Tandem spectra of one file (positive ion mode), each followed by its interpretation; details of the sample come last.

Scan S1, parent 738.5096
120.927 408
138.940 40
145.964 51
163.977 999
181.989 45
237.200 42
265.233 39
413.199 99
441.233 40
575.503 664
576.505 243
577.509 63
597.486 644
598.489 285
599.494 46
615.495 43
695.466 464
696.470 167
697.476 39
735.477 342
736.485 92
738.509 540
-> Mass differences fit C2H8NO4P to 597.486. Best ion formula, uncertain: C41H73NO8P+. It comes off at 7.5 min.

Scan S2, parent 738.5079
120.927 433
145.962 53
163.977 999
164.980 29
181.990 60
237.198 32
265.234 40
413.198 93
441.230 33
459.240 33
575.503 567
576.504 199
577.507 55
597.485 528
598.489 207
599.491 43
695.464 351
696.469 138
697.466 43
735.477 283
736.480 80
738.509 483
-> Mass differences fit C2H8NO4P to 597.485. Best ion formula, uncertain: C41H73NO8P+. It comes off at 7.5 min.

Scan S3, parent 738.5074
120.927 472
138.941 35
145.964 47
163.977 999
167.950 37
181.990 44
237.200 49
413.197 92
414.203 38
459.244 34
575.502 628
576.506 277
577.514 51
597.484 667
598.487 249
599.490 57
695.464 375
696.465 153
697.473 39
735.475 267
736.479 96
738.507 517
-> Mass differences fit C2H8NO4P to 597.484. Best ion formula, uncertain: C41H73NO8P+. It comes off at 7.6 min.

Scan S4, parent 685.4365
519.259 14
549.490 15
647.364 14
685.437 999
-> Best ion formula, uncertain: C42H63NaO4P+. Another ion of the same compound would help confirm this. It comes off at 7.7 min.

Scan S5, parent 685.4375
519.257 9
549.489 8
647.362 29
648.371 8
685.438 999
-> Best ion formula, uncertain: C42H63NaO4P+. Another ion of the same compound would help confirm this. It comes off at 7.7 min.

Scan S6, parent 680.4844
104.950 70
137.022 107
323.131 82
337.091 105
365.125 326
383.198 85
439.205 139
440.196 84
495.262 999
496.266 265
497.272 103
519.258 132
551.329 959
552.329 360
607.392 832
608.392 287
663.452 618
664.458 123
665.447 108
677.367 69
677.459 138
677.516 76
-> Mass differences fit NH3 to 663.452. Likely Tris(2,4-di-tert-butylphenyl)phosphate, CC(C)(C)c1ccc(OP(=O)(Oc2ccc(C(C)(C)C)cc2C(C)(C)C)Oc2ccc(C(C)(C)C)cc2C(C)(C)C)c(C(C)(C)C)c1 or a close isomer (C42H63O4P, [M+NH4]+). Likely class: Organic phosphoric acids and derivatives. It comes off at 8.1 min.
Candidates for C42H63O4P [M+NH4]+, with the chance of each: Tris(2,4-di-tert-butylphenyl)phosphate, CC(C)(C)c1ccc(OP(=O)(Oc2ccc(C(C)(C)C)cc2C(C)(C)C)Oc2ccc(C(C)(C)C)cc2C(C)(C)C)c(C(C)(C)C)c1 (0.48); none of these (0.52)

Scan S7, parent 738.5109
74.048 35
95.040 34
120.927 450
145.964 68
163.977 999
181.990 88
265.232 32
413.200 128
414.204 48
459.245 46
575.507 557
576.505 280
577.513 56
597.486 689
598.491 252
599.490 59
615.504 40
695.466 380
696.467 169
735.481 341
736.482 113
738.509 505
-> Mass differences fit C2H8NO4P to 597.486. Best ion formula, uncertain: C41H73NO8P+. It comes off at 8.1 min.

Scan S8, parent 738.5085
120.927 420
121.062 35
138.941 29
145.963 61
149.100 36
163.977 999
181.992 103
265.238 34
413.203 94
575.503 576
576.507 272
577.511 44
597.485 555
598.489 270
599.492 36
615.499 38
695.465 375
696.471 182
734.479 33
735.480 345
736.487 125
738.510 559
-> Mass differences fit C2H8NO4P to 597.485. Best ion formula, uncertain: C41H73NO8P+. It comes off at 8.1 min.

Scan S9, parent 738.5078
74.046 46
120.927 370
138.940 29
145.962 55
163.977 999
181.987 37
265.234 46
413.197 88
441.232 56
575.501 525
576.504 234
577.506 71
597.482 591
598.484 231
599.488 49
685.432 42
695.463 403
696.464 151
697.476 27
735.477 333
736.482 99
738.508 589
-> Mass differences fit C2H8NO4P to 597.482. Best ion formula, uncertain: C41H73NO8P+. It comes off at 8.2 min.

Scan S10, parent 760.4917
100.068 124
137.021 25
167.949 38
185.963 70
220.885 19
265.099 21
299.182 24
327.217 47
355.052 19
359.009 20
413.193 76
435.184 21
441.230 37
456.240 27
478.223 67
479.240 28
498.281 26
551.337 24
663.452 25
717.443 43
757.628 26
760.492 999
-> Best ion formula, uncertain: C41H72NNaO8P+. It comes off at 8.2 min.

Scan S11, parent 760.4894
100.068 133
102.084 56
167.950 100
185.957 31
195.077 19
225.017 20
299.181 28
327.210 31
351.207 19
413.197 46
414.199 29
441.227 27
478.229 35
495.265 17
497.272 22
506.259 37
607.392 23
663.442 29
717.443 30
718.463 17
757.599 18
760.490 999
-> Best ion formula, uncertain: C41H72NNaO8P+. It comes off at 8.2 min.

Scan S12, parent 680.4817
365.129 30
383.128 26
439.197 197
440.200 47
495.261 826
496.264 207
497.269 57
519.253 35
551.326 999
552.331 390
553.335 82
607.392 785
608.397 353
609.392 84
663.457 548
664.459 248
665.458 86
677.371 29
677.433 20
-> Mass differences fit NH3 to 663.457. Likely Tris(2,4-di-tert-butylphenyl)phosphate, CC(C)(C)c1ccc(OP(=O)(Oc2ccc(C(C)(C)C)cc2C(C)(C)C)Oc2ccc(C(C)(C)C)cc2C(C)(C)C)c(C(C)(C)C)c1 or a close isomer (C42H63O4P, [M+NH4]+). Likely class: Organic phosphoric acids and derivatives. It comes off at 8.3 min.
Candidates for C42H63O4P [M+NH4]+, with the chance of each: Tris(2,4-di-tert-butylphenyl)phosphate, CC(C)(C)c1ccc(OP(=O)(Oc2ccc(C(C)(C)C)cc2C(C)(C)C)Oc2ccc(C(C)(C)C)cc2C(C)(C)C)c(C(C)(C)C)c1 (0.50); none of these (0.50)

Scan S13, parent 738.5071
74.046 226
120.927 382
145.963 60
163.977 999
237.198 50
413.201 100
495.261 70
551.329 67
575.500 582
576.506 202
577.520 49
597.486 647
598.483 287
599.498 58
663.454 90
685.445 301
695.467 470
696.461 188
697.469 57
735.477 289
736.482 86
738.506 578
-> Mass differences fit C3H6 to 696.461, C2H8NO4P to 597.486. Best ion formula, uncertain: C41H73NO8P+. It comes off at 8.3 min.

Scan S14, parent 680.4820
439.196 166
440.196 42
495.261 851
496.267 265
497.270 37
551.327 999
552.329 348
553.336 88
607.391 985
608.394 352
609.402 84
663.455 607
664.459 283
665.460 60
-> Mass differences fit NH3 to 663.455. Tentatively Tris(2,4-di-tert-butylphenyl)phosphate, CC(C)(C)c1ccc(OP(=O)(Oc2ccc(C(C)(C)C)cc2C(C)(C)C)Oc2ccc(C(C)(C)C)cc2C(C)(C)C)c(C(C)(C)C)c1 (C42H63O4P, [M+NH4]+). Likely class: Organic phosphoric acids and derivatives. It comes off at 8.3 min.
Candidates for C42H63O4P [M+NH4]+, with the chance of each: Tris(2,4-di-tert-butylphenyl)phosphate, CC(C)(C)c1ccc(OP(=O)(Oc2ccc(C(C)(C)C)cc2C(C)(C)C)Oc2ccc(C(C)(C)C)cc2C(C)(C)C)c(C(C)(C)C)c1 (0.69); tris(3,5-ditert-butylphenyl) phosphate, CC(C)(C)c1cc(OP(=O)(Oc2cc(C(C)(C)C)cc(C(C)(C)C)c2)Oc2cc(C(C)(C)C)cc(C(C)(C)C)c2)cc(C(C)(C)C)c1 (0.04); none of these (0.27)

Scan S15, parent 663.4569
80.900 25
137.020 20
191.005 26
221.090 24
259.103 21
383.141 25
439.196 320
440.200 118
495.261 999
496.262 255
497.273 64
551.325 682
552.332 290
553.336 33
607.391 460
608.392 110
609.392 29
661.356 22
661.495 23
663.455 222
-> Mass differences fit C4H8 to 607.391. Likely Tris(2,4-di-tert-butylphenyl)phosphate, CC(C)(C)c1ccc(OP(=O)(Oc2ccc(C(C)(C)C)cc2C(C)(C)C)Oc2ccc(C(C)(C)C)cc2C(C)(C)C)c(C(C)(C)C)c1 (C42H63O4P, [M+H]+). It comes off at 8.4 min.

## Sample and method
Source: Xenorhabdus hominickii
Acquired on: impact HD
Study design: Four DSMZ bacterial strains were cultured in four DSMZ media at two temperatures and extracted with methanol or water by C18 SPE. The exometabolome was profiled by LC-MS/MS to validate the predicted ngercheumicin nonribosomal peptide cluster of Photobacterium galatheae.
Preparation in this study: Culture extracts by C18 SPE, resuspended in 80% methanol with amitriptyline standard; UltiMate 3000 UPLC, Kinetex C18 column (50x2.1 mm), Maxis Q-TOF, ESI positive, 5-100% acetonitrile gradient.
Sample: extract: water; strain: DSM 17903; medium: DSMZ medium 514; setting: growth temperature 28 C
Title: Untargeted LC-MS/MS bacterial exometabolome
